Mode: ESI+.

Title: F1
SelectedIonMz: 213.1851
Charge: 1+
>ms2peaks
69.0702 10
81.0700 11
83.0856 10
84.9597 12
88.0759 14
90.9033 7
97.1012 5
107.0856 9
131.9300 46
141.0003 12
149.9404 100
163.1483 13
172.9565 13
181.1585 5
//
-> Composition C13H25O2+; not identified further. Some main peaks are unassigned, so the spectrum may be mixed. tR 6.8 min.

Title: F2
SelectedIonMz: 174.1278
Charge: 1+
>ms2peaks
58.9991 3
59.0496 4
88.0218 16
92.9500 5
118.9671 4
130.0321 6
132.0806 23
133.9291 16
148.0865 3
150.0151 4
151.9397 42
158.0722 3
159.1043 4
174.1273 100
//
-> Ion formula probably C12H16N+. tR 6.9 min.

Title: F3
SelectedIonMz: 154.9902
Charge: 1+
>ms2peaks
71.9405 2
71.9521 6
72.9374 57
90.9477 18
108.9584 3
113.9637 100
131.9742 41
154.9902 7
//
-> Reads as inorganic or metal-containing ion. Confidence 0.80. tR 6.9 min.

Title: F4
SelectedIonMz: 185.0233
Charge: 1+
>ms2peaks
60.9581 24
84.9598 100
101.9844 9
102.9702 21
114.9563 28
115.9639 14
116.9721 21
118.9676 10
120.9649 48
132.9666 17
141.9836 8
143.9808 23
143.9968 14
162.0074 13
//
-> Reads as inorganic or metal-containing ion. Confidence 0.80. tR 6.9 min.

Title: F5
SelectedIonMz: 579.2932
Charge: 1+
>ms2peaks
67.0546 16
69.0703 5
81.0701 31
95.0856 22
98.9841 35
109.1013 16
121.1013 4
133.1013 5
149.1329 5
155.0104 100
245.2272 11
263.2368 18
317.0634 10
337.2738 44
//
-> Ion formula probably C27H48O11P+. Likely class: Glycerophospholipids. Confidence 0.81. tR 6.9 min.
Fragment ions: 67.0546: C5H7+; 69.0703: C5H9+; 81.0701: C6H9+; 95.0856: C7H11+; 98.9841: H4O4P+; 109.1013: C8H13+; 121.1013: C9H13+; 133.1013: C10H13+; 149.1329: C11H17+; 155.0104: C3H8O5P+; 245.2272: C18H29+; 263.2368: C18H31O+; 317.0634: C9H18O10P+; 337.2738: C21H37O3+

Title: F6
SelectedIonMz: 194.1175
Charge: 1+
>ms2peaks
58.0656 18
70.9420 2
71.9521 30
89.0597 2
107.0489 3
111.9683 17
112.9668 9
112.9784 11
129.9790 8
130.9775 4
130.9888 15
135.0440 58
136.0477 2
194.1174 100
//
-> Likely formula C11H16NO2 ([M]+, ion C11H16NO2+). tR 6.9 min.

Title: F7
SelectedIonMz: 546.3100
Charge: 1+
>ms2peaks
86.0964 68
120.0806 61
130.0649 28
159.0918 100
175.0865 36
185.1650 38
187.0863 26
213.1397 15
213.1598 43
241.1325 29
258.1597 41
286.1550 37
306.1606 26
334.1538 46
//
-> Low-mass fragments fit 159.0918 C10H11N2+, 130.0649 C9H8N+, 120.0806 C8H10N+, 86.0964 C5H12N+. tR 6.9 min.

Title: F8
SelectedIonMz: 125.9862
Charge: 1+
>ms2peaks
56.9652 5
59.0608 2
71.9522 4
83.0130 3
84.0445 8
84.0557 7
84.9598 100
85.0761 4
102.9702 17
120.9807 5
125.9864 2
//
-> Probably not a sample metabolite as such: calcium adduct ion, CaC3H4NO2+. Confidence 0.65. tR 6.9 min.

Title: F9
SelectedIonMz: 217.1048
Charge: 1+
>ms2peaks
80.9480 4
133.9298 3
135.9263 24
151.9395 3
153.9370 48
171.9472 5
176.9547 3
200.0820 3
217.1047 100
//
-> Reads as inorganic or metal-containing ion. Confidence 0.80. tR 6.9 min.

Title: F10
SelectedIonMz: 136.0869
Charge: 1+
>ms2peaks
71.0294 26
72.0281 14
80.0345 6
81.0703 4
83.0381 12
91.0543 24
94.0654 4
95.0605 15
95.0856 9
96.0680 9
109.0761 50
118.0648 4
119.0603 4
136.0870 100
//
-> Composition C7H10N3+; not identified further. tR 6.9 min.

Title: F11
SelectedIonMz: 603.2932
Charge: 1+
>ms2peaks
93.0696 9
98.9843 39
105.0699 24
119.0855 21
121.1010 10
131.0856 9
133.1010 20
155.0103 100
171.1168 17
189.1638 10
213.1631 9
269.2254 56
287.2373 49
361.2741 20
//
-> Ion formula probably C29H48O11P+. Confidence 0.69. tR 6.9 min.
Fragment ions: 93.0696: C7H9+; 98.9843: H4O4P+; 105.0699: C8H9+; 119.0855: C9H11+; 121.1010: C9H13+; 131.0856: C10H11+; 133.1010: C10H13+; 155.0103: C3H8O5P+; 171.1168: C13H15+; 189.1638: C14H21+; 213.1631: C16H21+; 269.2254: C20H29+; 287.2373: C20H31O+; 361.2741: C23H37O3+

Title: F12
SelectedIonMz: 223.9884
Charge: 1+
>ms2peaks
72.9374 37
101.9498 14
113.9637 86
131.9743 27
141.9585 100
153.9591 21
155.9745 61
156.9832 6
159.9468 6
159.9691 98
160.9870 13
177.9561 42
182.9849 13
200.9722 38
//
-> Reads as inorganic or metal-containing ion. Confidence 0.80. tR 7.0 min.

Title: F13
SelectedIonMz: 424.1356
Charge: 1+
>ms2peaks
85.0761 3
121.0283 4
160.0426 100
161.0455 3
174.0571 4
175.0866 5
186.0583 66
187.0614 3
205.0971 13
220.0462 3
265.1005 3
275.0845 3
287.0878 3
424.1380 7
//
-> Likely formula C19H25N3O4S2 ([M+H]+, ion C19H26N3O4S2+). Likely class: Carboxylic acids and derivatives. Confidence 0.82. tR 7.0 min.
Fragment ions: 160.0426: C6H10NO2S+; 175.0866: C10H11N2O+; 186.0583: C8H12NO2S+; 205.0971: C11H13N2O2+; 424.1380: C19H26N3O4S2+ precursor

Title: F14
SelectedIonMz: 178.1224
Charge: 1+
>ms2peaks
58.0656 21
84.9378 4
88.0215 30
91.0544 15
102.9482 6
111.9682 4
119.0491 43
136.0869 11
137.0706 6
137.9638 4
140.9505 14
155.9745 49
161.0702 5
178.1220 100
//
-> Composition C11H16NO+; not identified further. tR 7.0 min.

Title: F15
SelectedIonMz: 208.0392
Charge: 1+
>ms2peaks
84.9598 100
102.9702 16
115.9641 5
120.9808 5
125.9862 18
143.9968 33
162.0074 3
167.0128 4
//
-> Probably not a sample metabolite as such: calcium adduct ion, CaC7H10N3O2+. Confidence 0.80. tR 7.0 min.

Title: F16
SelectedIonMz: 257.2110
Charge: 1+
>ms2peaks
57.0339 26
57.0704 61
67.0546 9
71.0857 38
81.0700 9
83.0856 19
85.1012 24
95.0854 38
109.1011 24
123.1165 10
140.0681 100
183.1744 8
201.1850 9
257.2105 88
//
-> A weak lead: MG 12:0, C15H30O4, [M+H-H2O]+. Confidence 0.69. tR 7.0 min.
Fragment ions: 57.0339: C3H5O+; 57.0704: C4H9+; 67.0546: C5H7+ (C10H22O3 lost); 71.0857: C5H11+ (C10H18O3 lost); 81.0700: C6H9+ (C9H20O3 lost); 83.0856: C6H11+ (C9H18O3 lost); 85.1012: C6H13+ (C9H16O3 lost); 95.0854: C7H11+ (C8H18O3 lost); 109.1011: C8H13+ (C7H16O3 lost); 123.1165: C9H15+ (C6H14O3 lost); 183.1744: C12H23O+ (C3H6O2 lost); 201.1850: C12H25O2+ (C3H4O lost); 257.2105: C15H29O3+ precursor

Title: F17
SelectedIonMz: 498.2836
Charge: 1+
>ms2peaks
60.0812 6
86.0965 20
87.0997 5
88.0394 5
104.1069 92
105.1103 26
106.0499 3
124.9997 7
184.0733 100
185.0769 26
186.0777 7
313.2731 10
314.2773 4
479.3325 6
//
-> Likely the lipid LPS 16:0 (C22H44NO9P, [M+H]+). Confidence 0.70. tR 7.0 min.
Fragment ions: 60.0812: C3H10N+; 86.0965: C5H12N+; 88.0394: C3H6NO2+; 104.1069: C5H14NO+; 124.9997: C2H6O4P+; 184.0733: C5H15NO4P+; 313.2731: C19H37O3+ (C3H8NO6P lost)

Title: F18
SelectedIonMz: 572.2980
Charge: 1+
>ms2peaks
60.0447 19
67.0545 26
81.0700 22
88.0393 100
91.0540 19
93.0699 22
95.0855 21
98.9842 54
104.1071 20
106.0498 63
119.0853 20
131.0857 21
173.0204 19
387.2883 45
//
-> A weak lead: LPS 22:5, C28H46NO9P, [M+H]+. Confidence 0.57. tR 7.0 min.
Fragment ions: 60.0447: C2H6NO+; 67.0545: C5H7+; 81.0700: C6H9+; 88.0393: C3H6NO2+; 91.0540: C7H7+; 93.0699: C7H9+; 95.0855: C7H11+; 98.9842: H4O4P+; 104.1071: C5H14NO+; 106.0498: C3H8NO3+; 119.0853: C9H11+; 131.0857: C10H11+; 173.0204: C3H10O6P+; 387.2883: C25H39O3+ (C3H8NO6P lost)

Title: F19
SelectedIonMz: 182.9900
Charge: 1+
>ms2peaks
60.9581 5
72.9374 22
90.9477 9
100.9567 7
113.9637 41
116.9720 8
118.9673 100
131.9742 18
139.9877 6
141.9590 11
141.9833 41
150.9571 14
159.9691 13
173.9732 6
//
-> Reads as inorganic or metal-containing ion. Confidence 0.80. tR 7.0 min.

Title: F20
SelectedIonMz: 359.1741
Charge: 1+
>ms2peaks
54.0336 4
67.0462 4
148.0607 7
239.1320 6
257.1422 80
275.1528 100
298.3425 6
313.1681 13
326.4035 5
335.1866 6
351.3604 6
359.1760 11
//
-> Reads as metal adduct ion. Confidence 0.52. tR 7.1 min.

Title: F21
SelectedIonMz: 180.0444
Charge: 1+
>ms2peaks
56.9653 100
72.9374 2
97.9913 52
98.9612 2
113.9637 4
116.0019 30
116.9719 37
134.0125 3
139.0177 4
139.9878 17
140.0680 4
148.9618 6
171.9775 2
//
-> Probably not a sample metabolite as such: calcium adduct ion, CaC6H10N3O+. Confidence 0.94. tR 7.1 min.

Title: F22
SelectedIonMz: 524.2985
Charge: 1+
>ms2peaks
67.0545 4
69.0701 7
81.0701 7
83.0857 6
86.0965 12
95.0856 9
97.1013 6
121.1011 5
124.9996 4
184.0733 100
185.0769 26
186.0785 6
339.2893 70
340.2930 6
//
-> Likely formula C24H46NO9P ([M+H]+, ion C24H47NO9P+). Likely class: Glycerophospholipids. Confidence 0.91. tR 7.1 min.
Fragment ions: 67.0545: C5H7+; 69.0701: C5H9+; 81.0701: C6H9+; 83.0857: C6H11+; 86.0965: C5H12N+; 95.0856: C7H11+; 97.1013: C7H13+; 121.1011: C9H13+; 124.9996: C2H6O4P+; 184.0733: C5H15NO4P+; 339.2893: C21H39O3+ (C3H8NO6P lost)

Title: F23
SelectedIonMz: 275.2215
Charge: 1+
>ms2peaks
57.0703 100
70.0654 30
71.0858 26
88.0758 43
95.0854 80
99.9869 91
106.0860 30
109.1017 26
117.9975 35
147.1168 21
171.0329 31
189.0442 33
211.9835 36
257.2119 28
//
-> Mass differences fit H2O to 257.2119. Low-mass fragments fit 71.0858 C5H11+, 70.0654 C4H8N+, 57.0703 C4H9+. tR 7.1 min.

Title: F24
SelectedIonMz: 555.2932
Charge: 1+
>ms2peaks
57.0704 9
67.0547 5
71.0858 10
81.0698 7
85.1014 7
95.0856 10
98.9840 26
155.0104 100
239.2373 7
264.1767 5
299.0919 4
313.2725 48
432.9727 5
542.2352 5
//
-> A weak lead: LPI 16:0, C25H49O12P, [M+H-H2O]+. Confidence 0.63. tR 7.1 min.
Fragment ions: 57.0704: C4H9+; 67.0547: C5H7+; 71.0858: C5H11+; 81.0698: C6H9+; 85.1014: C6H13+; 95.0856: C7H11+; 98.9840: H4O4P+; 155.0104: C3H8O5P+; 239.2373: C16H31O+; 299.0919: C17H15O5+; 313.2725: C19H37O3+

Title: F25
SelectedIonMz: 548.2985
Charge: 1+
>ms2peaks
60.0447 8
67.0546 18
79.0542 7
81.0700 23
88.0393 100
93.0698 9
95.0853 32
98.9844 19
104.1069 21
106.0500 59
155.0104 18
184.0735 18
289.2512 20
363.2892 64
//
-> A weak lead: LPS 20:3, C26H46NO9P, [M+H]+. Confidence 0.51. tR 7.1 min.
Fragment ions: 60.0447: C2H6NO+; 67.0546: C5H7+; 79.0542: C6H7+; 81.0700: C6H9+; 88.0393: C3H6NO2+; 93.0698: C7H9+; 95.0853: C7H11+; 98.9844: H4O4P+; 104.1069: C5H14NO+; 106.0500: C3H8NO3+; 155.0104: C3H8O5P+; 184.0735: C5H15NO4P+; 363.2892: C23H39O3+ (C3H8NO6P lost)

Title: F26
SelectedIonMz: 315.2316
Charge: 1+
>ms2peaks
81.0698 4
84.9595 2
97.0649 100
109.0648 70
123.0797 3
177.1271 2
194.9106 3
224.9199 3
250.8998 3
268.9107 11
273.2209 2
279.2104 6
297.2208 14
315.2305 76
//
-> [M+H]+ of C21H30O2, probably progesterone, CC(=O)C1CCC2C3CCC4=CC(=O)CCC4(C)C3CCC12C. Likely class: Steroids and steroid derivatives. Confidence 0.87. tR 7.1 min.
Fragment ions: 97.0649: C6H9O+; 109.0648: C7H9O+; 279.2104: C21H27+ (2 H2O lost); 297.2208: C21H29O+ (H2O lost); 315.2305: C21H31O2+ precursor
Structure candidates for C21H30O2 [M+H]+, most likely first: progesterone, CC(=O)C1CCC2C3CCC4=CC(=O)CCC4(C)C3CCC12C 0.87; other 0.13

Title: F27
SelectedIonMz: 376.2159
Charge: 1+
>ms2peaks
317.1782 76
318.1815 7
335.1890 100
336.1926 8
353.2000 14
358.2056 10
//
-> Formula candidates: C18H34NO5S+ (60% of fragment height). tR 7.1 min.

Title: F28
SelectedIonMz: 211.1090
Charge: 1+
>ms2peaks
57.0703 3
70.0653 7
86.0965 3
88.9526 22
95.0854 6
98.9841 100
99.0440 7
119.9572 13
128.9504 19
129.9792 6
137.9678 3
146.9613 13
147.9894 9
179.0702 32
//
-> Ion formula probably C8H20O4P+. Confidence 0.52. tR 7.1 min.
Fragment ions: 95.0854: C7H11+ (CH9O4P lost); 98.9841: H4O4P+ (C8H16 lost)
Structure candidates for C8H19O4P [M+H]+, most likely first: Di-n-butyl phosphate, CCCCOP(=O)(O)OCCCC 0.15; Octyl dihydrogen phosphate, CCCCCCCCOP(=O)(O)O 0.04; other 0.81

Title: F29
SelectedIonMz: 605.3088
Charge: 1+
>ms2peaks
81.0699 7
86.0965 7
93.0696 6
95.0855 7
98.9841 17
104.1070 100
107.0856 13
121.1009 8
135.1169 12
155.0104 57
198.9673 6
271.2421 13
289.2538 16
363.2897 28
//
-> Ion formula probably C29H50O11P+. Confidence 0.71. tR 7.1 min.
Fragment ions: 81.0699: C6H9+; 93.0696: C7H9+; 95.0855: C7H11+; 98.9841: H4O4P+; 107.0856: C8H11+; 121.1009: C9H13+; 135.1169: C10H15+; 155.0104: C3H8O5P+; 271.2421: C20H31+; 289.2538: C20H33O+; 363.2897: C23H39O3+

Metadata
Source given for the study: food fermentation metagenome
Acquired on: Q Exactive
Preparation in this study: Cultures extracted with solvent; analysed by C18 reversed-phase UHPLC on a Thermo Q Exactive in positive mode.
Method: C18 RP-UHPLC positive, Q Exactive
Project: cheese cultures - Jan 2018
Repository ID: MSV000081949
